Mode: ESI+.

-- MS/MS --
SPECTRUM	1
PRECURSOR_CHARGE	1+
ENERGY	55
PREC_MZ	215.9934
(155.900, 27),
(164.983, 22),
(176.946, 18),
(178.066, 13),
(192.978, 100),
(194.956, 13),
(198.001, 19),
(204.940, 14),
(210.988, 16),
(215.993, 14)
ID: Reads as inorganic or metal-containing ion. A better scan would help confirm this. Confidence 0.78. It comes off at 1059 s.

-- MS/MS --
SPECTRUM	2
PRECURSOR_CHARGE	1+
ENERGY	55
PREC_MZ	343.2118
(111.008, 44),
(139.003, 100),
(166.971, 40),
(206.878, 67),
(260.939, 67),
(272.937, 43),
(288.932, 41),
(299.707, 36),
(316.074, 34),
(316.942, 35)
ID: Best ion formula, uncertain: C18H31O6+. Much of the strong signal is not assigned to this ion. It comes off at 1066 s.

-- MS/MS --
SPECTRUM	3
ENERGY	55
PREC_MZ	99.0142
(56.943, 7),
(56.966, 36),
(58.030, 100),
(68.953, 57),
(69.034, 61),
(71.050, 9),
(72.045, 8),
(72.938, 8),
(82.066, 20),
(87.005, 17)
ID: Unknown. The spectrum may be mixed. It comes off at 1055 s.

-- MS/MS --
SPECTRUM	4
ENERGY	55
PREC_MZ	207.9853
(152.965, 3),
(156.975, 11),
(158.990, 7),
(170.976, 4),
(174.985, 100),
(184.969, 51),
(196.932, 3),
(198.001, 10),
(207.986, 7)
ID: Reads as inorganic or metal-containing ion. Confidence 0.80. It comes off at 1053 s.

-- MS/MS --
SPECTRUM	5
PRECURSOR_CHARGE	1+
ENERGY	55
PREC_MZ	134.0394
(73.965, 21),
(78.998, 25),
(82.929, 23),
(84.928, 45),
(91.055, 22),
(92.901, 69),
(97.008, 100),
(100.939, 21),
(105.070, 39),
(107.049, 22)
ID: Not annotated. It comes off at 1059 s.

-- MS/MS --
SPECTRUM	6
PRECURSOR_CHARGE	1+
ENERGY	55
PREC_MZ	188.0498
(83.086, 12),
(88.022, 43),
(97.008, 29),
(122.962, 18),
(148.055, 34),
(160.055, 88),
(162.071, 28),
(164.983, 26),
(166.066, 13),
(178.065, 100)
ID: Precursor loses CO to 160.055. Fragments with one fitting formula: 83.086 C6H11+. It comes off at 1055 s.

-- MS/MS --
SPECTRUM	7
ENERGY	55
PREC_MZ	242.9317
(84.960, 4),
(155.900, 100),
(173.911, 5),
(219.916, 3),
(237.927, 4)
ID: Reads as inorganic or metal-containing ion. Confidence 0.80. It comes off at 1055 s.

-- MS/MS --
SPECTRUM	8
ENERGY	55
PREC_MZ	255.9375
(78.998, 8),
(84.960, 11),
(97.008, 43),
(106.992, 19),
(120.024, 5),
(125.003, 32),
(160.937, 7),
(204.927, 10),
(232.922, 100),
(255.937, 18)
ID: Reads as inorganic or metal-containing ion. Confidence 0.80. It comes off at 1063 s.

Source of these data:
Organism or sample type: Bacteroides thetaiotaomicron
Acquired on: Thermo Q-Exactive HF
Treatment: 13C-labelled inulin tracer
Method: Fmoc-derivatization-LC-HRMS
Time: 24 h
Material: microbial cells
Strain: ATCC 29148
Sample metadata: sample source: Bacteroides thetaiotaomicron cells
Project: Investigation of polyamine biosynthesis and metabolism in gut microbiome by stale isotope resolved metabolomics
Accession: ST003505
